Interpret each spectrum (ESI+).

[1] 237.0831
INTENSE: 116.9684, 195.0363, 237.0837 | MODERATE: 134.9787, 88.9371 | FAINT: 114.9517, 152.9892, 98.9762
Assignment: Probably not a sample metabolite as such: calcium adduct ion, CaC8H21O3S+. Estimated probability 0.93. Elutes at 9.6 min.

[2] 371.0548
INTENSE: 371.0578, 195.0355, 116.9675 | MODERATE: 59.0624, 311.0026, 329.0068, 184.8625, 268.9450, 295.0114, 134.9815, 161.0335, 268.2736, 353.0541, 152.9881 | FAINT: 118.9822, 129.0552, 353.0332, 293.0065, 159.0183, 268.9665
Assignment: Reads as metal adduct ion. Estimated probability 0.78. Elutes at 5.7 min.

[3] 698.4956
INTENSE: 681.4717 [C42H65O7+ loss of NH3], 698.5001 [C42H68NO7+ precursor], 547.3978 [C33H55O6+], 413.3255 [C24H45O5+] | MODERATE: 529.3932 [C33H53O5+], 267.2654, 119.0864 [C9H11+], 395.3094, 543.3529 | FAINT: 129.0540, 561.3787, 264.2700, 536.5021, 111.0455, 413.0509
Assignment: Best ion formula, uncertain: C42H68NO7+. Estimated probability 0.64. Elutes at 6.0 min.
Chance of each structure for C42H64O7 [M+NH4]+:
0.23 CCCCCCCCCCCCCCCCCC(=O)OCC(O)C1OC(c2ccc(C)c(C)c2)OC2COC(c3ccc(C)c(C)c3)OC21
0.77 other

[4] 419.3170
INTENSE: 419.3162 [C26H43O4+ precursor], 149.0242 [C8H5O3+] | MODERATE: 71.0879, 127.1505, 275.1653 [C17H23O3+], 85.1026 [C6H13+], 57.0731, 293.1794, 360.3153 | FAINT: 293.1643, 330.9543, 274.3082, 167.0445
Assignment: Likely formula C26H42O4 ([M+H]+, ion C26H43O4+). Likely class: Benzene and substituted derivatives. This scan alone may not settle the call. Estimated probability 0.79. Elutes at 4.8 min.
Chance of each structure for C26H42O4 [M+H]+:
0.10 Diisononyl phthalate, CC(C)CCCCCCOC(=O)c1ccccc1C(=O)OCCCCCCC(C)C
0.10 Bis(3,5,5-trimethylhexyl) phthalate, CC(CCOC(=O)c1ccccc1C(=O)OCCC(C)CC(C)(C)C)CC(C)(C)C
0.06 Dinonyl phthalate, CCCCCCCCCOC(=O)c1ccccc1C(=O)OCCCCCCCCC
0.74 other

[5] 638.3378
INTENSE: 621.3082 [C33H51O7P2+ loss of NH3], 565.2469 [C29H43O7P2+ loss of C4H11N], 509.1839 [C25H35O7P2+] | MODERATE: 453.1224 [C21H27O7P2+], 335.1779, 638.3350 [C33H54NO7P2+ precursor], 279.1151, 271.2061 [C19H27O+], 223.0521 | FAINT: 215.1434, 397.0606, 619.3182, 433.1541
Assignment: Best ion formula, uncertain: C33H54NO7P2+. Estimated probability 0.59. Elutes at 4.9 min.
Chance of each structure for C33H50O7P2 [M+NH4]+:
0.39 CC(C)(C)c1ccc(OP2OCC3(CO2)COP(=O)(Oc2ccc(C(C)(C)C)cc2C(C)(C)C)OC3)c(C(C)(C)C)c1
0.61 other

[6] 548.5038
INTENSE: 475.4154 [C31H55O3+ loss of C4H11N], 419.3525 [C27H47O3+], 548.5040 [C35H66NO3+ precursor], 149.0598 [C9H9O2+] | MODERATE: 167.0706 [C9H11O3+], 107.0497 [C7H7O+], 531.4760 [C35H63O3+ loss of NH3], 163.1119 [C11H15O+] | FAINT: 205.1224, 219.1750
Assignment: [M+NH4]+ of C35H62O3; probably Irganox 1076, CCCCCCCCCCCCCCCCCCOC(=O)CCc1cc(C(C)(C)C)c(O)c(C(C)(C)C)c1 or a near isomer. Likely class: Fatty Acyls. Estimated probability 0.77. Elutes at 8.4 min.
Chance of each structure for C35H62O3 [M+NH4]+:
0.77 Irganox 1076, CCCCCCCCCCCCCCCCCCOC(=O)CCc1cc(C(C)(C)C)c(O)c(C(C)(C)C)c1
0.03 octadecyl 3-(2,3-ditert-butyl-4-hydroxyphenyl)propanoate, CCCCCCCCCCCCCCCCCCOC(=O)CCc1ccc(O)c(C(C)(C)C)c1C(C)(C)C
0.20 other

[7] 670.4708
INTENSE: 653.4460 [C40H61O7+ loss of NH3], 670.4663 [C40H64NO7+ precursor], 519.3641, 385.2972 [C22H41O5+], 501.3593 [C31H49O5+] | MODERATE: 119.0848 [C9H11+], 239.2366 [C16H31O+], 653.3708, 635.4065, 135.0754 | FAINT: 195.0354, 129.0541, 367.2802, 111.0484
Assignment: Best ion formula, uncertain: C40H64NO7+. Estimated probability 0.62. Elutes at 5.2 min.

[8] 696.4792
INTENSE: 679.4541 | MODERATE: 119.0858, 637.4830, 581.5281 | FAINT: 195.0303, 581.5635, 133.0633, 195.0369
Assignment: Losses from the precursor: NH3 to 679.4541. Small ions: 119.0858 C9H11+. Elutes at 5.8 min.

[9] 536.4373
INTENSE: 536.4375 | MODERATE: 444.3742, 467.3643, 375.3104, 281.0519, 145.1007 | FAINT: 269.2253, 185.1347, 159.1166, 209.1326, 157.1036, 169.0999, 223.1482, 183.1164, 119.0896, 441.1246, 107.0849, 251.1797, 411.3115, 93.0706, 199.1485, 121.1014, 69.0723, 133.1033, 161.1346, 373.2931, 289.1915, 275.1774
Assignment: Small ions: 121.1014 C9H13+, 93.0706 C7H9+. Elutes at 9.7 min.

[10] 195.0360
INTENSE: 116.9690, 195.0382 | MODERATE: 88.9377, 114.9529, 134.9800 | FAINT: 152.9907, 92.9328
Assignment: Reads as inorganic or metal-containing ion. Estimated probability 0.80. Elutes at 7.7 min.

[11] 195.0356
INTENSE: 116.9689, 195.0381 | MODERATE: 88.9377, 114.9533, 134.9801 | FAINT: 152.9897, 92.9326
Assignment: Reads as inorganic or metal-containing ion. Estimated probability 0.80. Elutes at 5.4 min.

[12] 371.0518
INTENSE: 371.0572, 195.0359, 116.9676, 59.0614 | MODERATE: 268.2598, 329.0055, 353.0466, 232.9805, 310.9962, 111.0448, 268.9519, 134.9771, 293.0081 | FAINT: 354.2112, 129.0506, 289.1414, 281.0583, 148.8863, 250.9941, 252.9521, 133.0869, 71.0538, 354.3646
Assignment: Losses from the precursor: C3H6 to 329.0055. Small ions: 59.0614 C2H7N2+. Elutes at 5.1 min.

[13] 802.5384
INTENSE: 802.5379 [C46H77NO8P+ precursor], 744.5543 | MODERATE: 743.4630 [C43H68O8P+ loss of C3H9N], 619.4691, 184.0739 [C5H15NO4P+] | FAINT: 597.4849
Assignment: Best ion formula, uncertain: C46H77NO8P+. Estimated probability 0.62. Elutes at 6.2 min.

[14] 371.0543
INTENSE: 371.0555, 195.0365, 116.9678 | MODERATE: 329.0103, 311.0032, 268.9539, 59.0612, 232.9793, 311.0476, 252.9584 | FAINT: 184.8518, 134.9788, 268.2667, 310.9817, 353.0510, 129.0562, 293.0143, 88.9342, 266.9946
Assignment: Reads as metal adduct ion. Estimated probability 0.78. Elutes at 8.0 min.

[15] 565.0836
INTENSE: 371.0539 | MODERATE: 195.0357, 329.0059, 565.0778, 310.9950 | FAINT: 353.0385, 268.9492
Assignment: Candidate ion formulas, none certain: C16H27N2O16P2+ 0.21. Elutes at 5.3 min.

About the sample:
Organism: Homo sapiens
Sample: clinical group: bipolar disorder; method: positive mode QTOF; material: fasted plasma
Dataset: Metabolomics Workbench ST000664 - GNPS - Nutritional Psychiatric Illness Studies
